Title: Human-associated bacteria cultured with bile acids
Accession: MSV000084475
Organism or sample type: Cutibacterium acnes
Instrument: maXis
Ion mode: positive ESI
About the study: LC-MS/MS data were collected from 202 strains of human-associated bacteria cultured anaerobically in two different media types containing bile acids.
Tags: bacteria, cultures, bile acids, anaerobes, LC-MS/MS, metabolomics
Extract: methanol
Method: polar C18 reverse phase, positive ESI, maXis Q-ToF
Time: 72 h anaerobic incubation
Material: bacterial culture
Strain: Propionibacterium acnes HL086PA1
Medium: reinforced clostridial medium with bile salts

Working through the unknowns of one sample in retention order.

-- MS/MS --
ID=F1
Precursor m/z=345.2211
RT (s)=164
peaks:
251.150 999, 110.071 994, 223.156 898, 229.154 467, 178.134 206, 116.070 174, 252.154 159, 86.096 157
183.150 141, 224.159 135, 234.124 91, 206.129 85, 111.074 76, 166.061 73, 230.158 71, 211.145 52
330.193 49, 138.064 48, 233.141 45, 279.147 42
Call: Reads as magnesium adduct ion (MgC13H34N2O5Na+). Confidence 0.51.

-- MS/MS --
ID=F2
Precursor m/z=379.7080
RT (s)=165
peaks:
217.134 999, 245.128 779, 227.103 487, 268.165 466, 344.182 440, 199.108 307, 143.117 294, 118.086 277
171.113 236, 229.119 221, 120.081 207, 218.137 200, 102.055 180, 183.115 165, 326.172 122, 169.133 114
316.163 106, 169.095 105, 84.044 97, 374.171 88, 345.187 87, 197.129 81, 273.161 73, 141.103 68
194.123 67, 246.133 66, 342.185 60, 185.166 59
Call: Low-mass fragments fit 120.081 C8H10N+, 118.086 C5H12NO2+, 102.055 C4H8NO2+, 84.044 C4H6NO+. Possible markers: 120.081 (phenylalanine immonium).

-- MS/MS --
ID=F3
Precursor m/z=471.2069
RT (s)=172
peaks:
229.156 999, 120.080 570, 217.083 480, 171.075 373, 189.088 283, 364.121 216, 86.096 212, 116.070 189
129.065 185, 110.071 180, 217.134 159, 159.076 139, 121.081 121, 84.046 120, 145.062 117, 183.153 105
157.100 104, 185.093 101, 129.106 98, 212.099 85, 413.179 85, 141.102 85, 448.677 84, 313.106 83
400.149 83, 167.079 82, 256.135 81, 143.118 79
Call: Low-mass fragments fit 171.075 C7H11N2O3+, 159.076 C6H11N2O3+, 157.100 C12H13+, 143.118 C7H15N2O+, 141.102 C7H13N2O+, 129.065 C5H9N2O2+, 120.080 C8H10N+, 116.070 C5H10NO2+, 86.096 C5H12N+. Possible markers: 120.080 (phenylalanine immonium), 86.096 (leucine or isoleucine immonium).

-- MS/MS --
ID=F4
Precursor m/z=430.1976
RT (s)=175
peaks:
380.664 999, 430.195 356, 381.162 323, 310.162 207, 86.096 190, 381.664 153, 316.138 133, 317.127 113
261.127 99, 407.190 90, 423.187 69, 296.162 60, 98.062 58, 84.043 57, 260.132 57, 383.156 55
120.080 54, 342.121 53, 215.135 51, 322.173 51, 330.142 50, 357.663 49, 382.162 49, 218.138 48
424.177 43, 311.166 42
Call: Low-mass fragments fit 120.080 C8H10N+, 86.096 C5H12N+. Possible markers: 86.096 (leucine or isoleucine immonium).

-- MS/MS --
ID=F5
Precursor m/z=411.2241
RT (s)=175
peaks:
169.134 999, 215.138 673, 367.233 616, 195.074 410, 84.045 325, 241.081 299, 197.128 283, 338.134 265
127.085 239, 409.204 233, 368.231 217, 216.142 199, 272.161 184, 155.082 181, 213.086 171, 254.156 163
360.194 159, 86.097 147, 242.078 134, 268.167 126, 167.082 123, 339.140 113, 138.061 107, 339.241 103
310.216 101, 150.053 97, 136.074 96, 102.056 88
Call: Ion formula probably C19H31N4O6+. A better scan would help confirm this. Confidence 0.77.
Fragment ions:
367.233: C18H31N4O4+ (loss of CO2)
338.134: C15H20N3O6+ (loss of C4H11N)
241.081: C10H13N2O5+ (loss of C9H18N2O)
215.138: C10H19N2O3+ (loss of C9H12N2O3)
213.086: C9H13N2O4+ (loss of C10H18N2O2)
197.128: C10H17N2O2+
169.134: C9H17N2O+
155.082: C7H11N2O2+
86.097: C5H12N+
84.045: C4H6NO+

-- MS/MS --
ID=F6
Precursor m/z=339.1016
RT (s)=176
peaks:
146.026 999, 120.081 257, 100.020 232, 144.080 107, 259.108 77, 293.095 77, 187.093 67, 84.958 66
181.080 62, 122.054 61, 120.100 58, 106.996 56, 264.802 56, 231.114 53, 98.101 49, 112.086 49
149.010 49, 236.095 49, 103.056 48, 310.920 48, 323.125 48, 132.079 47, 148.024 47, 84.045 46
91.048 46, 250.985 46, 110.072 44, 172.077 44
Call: Ion formula probably C15H19N2O5S+. Confidence 0.57.
Fragment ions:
293.095: C14H17N2O3S+ (loss of CH2O2)
259.108: C14H15N2O3+ (loss of CH4O2S)
148.024: C4H6NO5+ (loss of C11H13NS)
146.026: C5H8NO2S+ (loss of C10H11NO3)
144.080: C10H10N+ (loss of C5H9NO5S)
120.081: C8H10N+
103.056: C5H11S+
84.045: C4H6NO+

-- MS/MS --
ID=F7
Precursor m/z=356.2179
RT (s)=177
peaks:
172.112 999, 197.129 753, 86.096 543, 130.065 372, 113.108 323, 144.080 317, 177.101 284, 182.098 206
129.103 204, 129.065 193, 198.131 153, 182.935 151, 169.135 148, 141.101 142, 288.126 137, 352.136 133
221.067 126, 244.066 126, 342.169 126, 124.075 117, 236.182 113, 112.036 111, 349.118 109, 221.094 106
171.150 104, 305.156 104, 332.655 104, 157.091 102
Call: Ion formula probably C17H30N3O5+. Confidence 0.55.
Fragment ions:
177.101: C10H13N2O+ (loss of C7H17NO4)
172.112: C12H14N+ (loss of C5H16N2O5)
144.080: C10H10N+
141.101: C7H13N2O+
130.065: C9H8N+
129.065: C5H9N2O2+
124.075: C7H10NO+
113.108: C6H13N2+
86.096: C5H12N+

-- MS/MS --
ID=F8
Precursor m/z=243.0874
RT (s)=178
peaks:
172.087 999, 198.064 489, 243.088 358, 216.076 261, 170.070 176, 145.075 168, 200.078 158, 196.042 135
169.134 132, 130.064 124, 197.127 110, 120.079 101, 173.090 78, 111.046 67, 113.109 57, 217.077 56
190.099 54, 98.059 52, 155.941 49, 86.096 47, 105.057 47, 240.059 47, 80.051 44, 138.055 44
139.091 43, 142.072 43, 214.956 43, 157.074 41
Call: Tentatively lumichrome, Cc1cc2nc3[nH]c(=O)[nH]c(=O)c3nc2cc1C (C12H10N4O2, [M+H]+). A better scan would help confirm this. Confidence 0.52.
Fragment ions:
243.088: C12H11N4O2+ precursor
216.076: C11H10N3O2+ (loss of HCN)
198.064: C11H8N3O+ (loss of CH3NO)
172.087: C10H10N3+ (loss of C2HNO2)
138.055: C7H8NO2+ (loss of C5H3N3)
130.064: C9H8N+ (loss of C3H3N3O2)
Chance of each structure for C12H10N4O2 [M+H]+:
lumichrome, Cc1cc2nc3[nH]c(=O)[nH]c(=O)c3nc2cc1C: 0.52
not listed: 0.48

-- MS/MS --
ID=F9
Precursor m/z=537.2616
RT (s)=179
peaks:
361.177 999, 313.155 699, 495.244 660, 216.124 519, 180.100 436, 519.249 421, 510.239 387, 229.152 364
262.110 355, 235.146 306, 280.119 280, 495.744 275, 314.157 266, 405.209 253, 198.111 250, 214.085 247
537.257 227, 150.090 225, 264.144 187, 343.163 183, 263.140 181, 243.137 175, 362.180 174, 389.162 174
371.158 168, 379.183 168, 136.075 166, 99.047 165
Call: Mass differences fit H2O to 519.249.

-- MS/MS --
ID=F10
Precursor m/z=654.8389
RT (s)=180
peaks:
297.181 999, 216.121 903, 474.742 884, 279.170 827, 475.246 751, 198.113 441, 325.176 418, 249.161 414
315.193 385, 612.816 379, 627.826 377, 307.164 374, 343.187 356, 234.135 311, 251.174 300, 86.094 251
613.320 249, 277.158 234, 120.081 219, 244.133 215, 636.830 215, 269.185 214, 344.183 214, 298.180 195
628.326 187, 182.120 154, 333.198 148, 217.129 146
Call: Mass differences fit HCN to 627.826. Low-mass fragments fit 120.081 C8H10N+. Possible markers: 120.081 (phenylalanine immonium).

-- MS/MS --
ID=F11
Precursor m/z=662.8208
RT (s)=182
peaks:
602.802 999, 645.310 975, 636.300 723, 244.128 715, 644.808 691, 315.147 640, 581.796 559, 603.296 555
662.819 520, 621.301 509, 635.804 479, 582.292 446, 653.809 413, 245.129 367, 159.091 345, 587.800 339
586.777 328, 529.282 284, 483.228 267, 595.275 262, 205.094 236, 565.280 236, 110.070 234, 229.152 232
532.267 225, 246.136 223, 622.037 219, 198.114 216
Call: Mass differences fit H2O to 644.808. Low-mass fragments fit 159.091 C10H11N2+. Possible markers: 159.091 (tryptophan immonium).

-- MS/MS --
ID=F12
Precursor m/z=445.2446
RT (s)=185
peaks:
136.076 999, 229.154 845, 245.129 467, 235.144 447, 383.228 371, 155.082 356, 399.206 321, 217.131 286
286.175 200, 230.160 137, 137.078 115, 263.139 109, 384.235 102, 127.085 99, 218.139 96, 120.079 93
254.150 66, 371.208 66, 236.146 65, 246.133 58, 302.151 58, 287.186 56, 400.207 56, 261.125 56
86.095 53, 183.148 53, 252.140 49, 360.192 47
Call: Low-mass fragments fit 136.076 C8H10NO+. Possible markers: 136.076 (tyrosine immonium). Formula candidates: C23H33N4O5+ (86% of fragment height).

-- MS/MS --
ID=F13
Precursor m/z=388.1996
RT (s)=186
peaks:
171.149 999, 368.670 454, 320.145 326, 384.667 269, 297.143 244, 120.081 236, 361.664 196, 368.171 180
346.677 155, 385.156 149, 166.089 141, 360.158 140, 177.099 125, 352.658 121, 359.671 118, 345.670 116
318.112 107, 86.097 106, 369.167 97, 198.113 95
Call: Low-mass fragments fit 171.149 C9H19N2O+, 86.097 C5H12N+.

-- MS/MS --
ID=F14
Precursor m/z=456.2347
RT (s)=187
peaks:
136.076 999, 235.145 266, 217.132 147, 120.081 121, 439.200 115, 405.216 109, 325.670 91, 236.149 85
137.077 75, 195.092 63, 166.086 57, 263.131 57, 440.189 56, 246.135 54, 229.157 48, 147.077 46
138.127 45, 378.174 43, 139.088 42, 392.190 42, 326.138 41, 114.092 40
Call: Low-mass fragments fit 136.076 C8H10NO+, 120.081 C8H10N+. Possible markers: 136.076 (tyrosine immonium).

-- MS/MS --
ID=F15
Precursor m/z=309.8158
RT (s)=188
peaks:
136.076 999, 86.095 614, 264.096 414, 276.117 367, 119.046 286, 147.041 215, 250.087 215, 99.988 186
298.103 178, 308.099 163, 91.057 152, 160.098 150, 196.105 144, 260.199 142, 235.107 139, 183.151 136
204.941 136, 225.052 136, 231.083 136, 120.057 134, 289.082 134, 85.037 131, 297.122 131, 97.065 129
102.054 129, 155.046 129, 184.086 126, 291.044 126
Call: Low-mass fragments fit 97.065 C6H9O+.
